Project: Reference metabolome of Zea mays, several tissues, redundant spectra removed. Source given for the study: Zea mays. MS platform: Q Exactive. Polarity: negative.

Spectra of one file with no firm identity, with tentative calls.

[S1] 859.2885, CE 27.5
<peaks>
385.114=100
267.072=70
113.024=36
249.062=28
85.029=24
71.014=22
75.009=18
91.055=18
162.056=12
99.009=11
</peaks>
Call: Fragments with one fitting formula: 113.024 C5H5O3-, 99.009 C4H3O3-, 91.055 C7H7-, 85.029 C4H5O2-, 75.009 C2H3O3-, 71.014 C3H3O2-. Often a marker: 113.024 (hexuronic acid or hexose fragment); isomers are possible. No formula scored well. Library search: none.

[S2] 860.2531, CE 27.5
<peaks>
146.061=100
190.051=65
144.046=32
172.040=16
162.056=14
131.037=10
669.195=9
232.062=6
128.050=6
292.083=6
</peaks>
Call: Fragments with one fitting formula: 128.050 C9H6N-. No formula scored well. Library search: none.

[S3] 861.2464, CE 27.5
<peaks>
160.017=100
175.040=76 = C10H7O3-
132.022=29
861.247=14 = C40H45O21- precursor
134.037=13 = C8H6O2-•
193.051=10 = C10H9O4-
801.225=5 = C38H41O19- (C2H4O2 lost)
161.024=4 = C9H5O3-
</peaks>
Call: [M-H]- of C40H46O21; a weak lead is COc1cc(C=CC(=O)OCC2OC(COC(C)=O)(OC3OC(COC(C)=O)C(OC(C)=O)C(OC(C)=O)C3O)C(OC(=O)C=Cc3ccc(O)c(OC)c3)C2O)ccc1O or something close to it. Likely class: Carboxylic acids and derivatives. Confidence 0.53.

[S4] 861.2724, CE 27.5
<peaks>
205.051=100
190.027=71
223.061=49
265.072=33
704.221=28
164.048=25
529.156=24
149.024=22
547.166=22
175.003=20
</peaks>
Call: No formula scored well. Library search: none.

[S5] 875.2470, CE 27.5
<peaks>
137.024=100 = C7H5O3-
93.034=63 = C6H5O-
167.035=38 = C8H7O4-
875.247=28 = C37H47O24- precursor
152.012=22 = C7H4O4-•
108.022=12 = C6H4O2-•
431.120=8 = C18H23O12-
123.045=7 = C7H7O2-
</peaks>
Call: Ion C37H47O24-, likely [M-H]- of C37H48O24; structure open. Confidence 0.85.

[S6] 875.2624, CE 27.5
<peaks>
205.051=100 = C11H9O4-
190.027=97 = C10H6O4-•
175.040=53 = C10H7O3-
507.151=50 = C24H27O12-
160.017=45
153.019=34 = C7H5O4-
175.004=30
367.103=28 = C17H19O9-
162.056=27
875.263=24 = C41H47O21- precursor
</peaks>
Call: Best ion formula, uncertain: C41H47O21-. Confidence 0.57.

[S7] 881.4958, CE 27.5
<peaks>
152.996=100 = C3H6O5P-
78.959=47 = O3P-
433.236=30 = C21H38O7P-
279.233=19 = C18H31O2-
96.970=6 = H2O4P-
447.251=6 = C22H40O7P-
</peaks>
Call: Best ion formula, uncertain: C43H79O14P2-. Confidence 0.54.

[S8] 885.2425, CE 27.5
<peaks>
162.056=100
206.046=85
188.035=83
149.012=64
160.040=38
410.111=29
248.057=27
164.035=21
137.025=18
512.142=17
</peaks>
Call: No formula scored well. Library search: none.

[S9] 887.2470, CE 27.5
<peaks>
137.024=100 = C7H5O3-
93.034=69 = C6H5O-
827.226=19 = C36H43O22- (C2H4O2 lost)
413.109=5 = C18H21O11-
</peaks>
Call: Best ion formula, uncertain: C38H47O24-. Confidence 0.75.

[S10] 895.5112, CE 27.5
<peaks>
279.233=100 = C18H31O2-
447.252=33
280.236=4
</peaks>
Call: Best ion formula, uncertain: C44H81O14P2-. Confidence 0.60.

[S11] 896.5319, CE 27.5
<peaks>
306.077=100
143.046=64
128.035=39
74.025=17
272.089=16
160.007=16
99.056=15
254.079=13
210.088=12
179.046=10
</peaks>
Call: Fragments with one fitting formula: 143.046 C5H7N2O3-, 128.035 C5H6NO3-, 99.056 C4H7N2O-, 74.025 C2H4NO2-. Often a marker: 74.025 (glycinate); isomers are possible. No formula scored well. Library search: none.

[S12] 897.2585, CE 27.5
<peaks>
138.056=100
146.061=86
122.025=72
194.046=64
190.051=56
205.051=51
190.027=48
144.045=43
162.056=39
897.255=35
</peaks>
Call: Fragments with one fitting formula: 138.056 C7H8NO2-. No formula scored well. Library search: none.

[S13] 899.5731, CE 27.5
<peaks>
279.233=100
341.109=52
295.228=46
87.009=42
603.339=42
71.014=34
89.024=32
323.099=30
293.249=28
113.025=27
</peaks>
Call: Fragments with one fitting formula: 113.025 C5H5O3-, 89.024 C3H5O3-, 87.009 C3H3O3-, 71.014 C3H3O2-. Often a marker: 113.025 (hexuronic acid or hexose fragment), 89.024 (lactate); isomers are possible. No formula scored well. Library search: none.

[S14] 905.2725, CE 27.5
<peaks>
205.051=100 = C11H9O4-
190.027=99 = C10H6O4-•
537.162=64 = C25H29O13-
153.019=43 = C7H5O4-
367.104=36 = C17H19O9-
175.004=34
149.024=21 = C8H5O3-
164.048=21 = C9H8O3-•
223.061=19 = C11H11O5-
168.043=15 = C8H8O4-•
</peaks>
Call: Best ion formula, uncertain: C42H49O22-. Confidence 0.55.

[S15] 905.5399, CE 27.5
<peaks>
279.233=100 = C18H31O2-
447.252=31
</peaks>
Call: Ion C46H82O15P-, likely [M+HCOO]- of C45H81O13P; structure open. Confidence 0.72.

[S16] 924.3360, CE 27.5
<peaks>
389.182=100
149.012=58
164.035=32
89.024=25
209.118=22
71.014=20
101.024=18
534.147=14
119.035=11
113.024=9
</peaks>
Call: Fragments with one fitting formula: 119.035 C4H7O4-, 113.024 C5H5O3-, 101.024 C4H5O3-, 89.024 C3H5O3-, 71.014 C3H3O2-. Often a marker: 89.024 (lactate); isomers are possible. No formula scored well. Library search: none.

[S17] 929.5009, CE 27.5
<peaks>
595.290=100 = C27H48O12P-
152.996=73 = C3H6O5P-
279.233=65 = C18H31O2-
78.959=44 = O3P-
241.012=18 = C6H10O8P-
96.970=10 = H2O4P-
223.002=10 = C6H8O7P-
315.048=7 = C9H16O10P-
596.290=5
</peaks>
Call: Best ion formula, uncertain: C47H78O16P-. Confidence 0.58.
Chance of each structure for C47H79O16P [M-H]-: CCCCCC=CCC=CCCCCCCCC(=O)OC1COC(=O)CCCC=CCC2C(O)CC(=O)C(C=CC(O)CCCCC)C(O)C(O)C(OP(=O)(O)OC1)C(O)C(O)C2O 0.09; CCCCCC=CCC=CCCCCCCCC(=O)OCC1COP(=O)(O)OC2C(O)C(O)C(C=CC(O)CCCCC)C(=O)CC(O)C(CC=CCCCC(=O)O1)C(O)C(O)C2O 0.03; none of these 0.88

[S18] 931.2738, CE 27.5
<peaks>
134.037=100 = C8H6O2-•
137.024=88 = C7H5O3-
193.051=60 = C10H9O4-
179.035=43 = C9H7O4-
93.035=42 = C6H5O-
160.017=31
931.273=30 = C40H51O25- precursor
175.040=29 = C10H7O3-
178.027=18 = C9H6O4-•
149.061=12 = C9H9O2-
</peaks>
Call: Best ion formula, uncertain: C40H51O25-. Confidence 0.69.

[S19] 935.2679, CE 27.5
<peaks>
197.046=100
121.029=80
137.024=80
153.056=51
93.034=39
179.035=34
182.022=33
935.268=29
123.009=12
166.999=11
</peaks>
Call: Fragments with one fitting formula: 153.056 C8H9O3-, 93.034 C6H5O-. Often a marker: 93.034 (phenolate); isomers are possible. No formula scored well. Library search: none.

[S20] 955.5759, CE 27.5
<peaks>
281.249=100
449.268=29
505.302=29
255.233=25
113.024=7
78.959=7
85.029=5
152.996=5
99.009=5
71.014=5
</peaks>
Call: Fragments with one fitting formula: 113.024 C5H5O3-, 85.029 C4H5O2-. No formula scored well. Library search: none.

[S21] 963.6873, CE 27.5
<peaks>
903.667=100 = C48H87N8O8- (C2H4O2 lost)
83.050=21 = C5H7O-
451.329=16
225.161=16 = C12H21N2O2-
904.668=7
81.035=6 = C5H5O-
224.177=4 = C12H22N3O-
</peaks>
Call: Tentatively O=C1CCCCC(=O)NCCCCCCNC(=O)CCCCC(=O)NCCCCCCNC(=O)CCCCC(=O)NCCCCCCNC(=O)CCCCC(=O)NCCCCCCN1 (C48H88N8O8, [M+CH3COO]-). Confidence 0.68.
Chance of each structure for C48H88N8O8 [M+CH3COO]-: O=C1CCCCC(=O)NCCCCCCNC(=O)CCCCC(=O)NCCCCCCNC(=O)CCCCC(=O)NCCCCCCNC(=O)CCCCC(=O)NCCCCCCN1 0.68; none of these 0.32
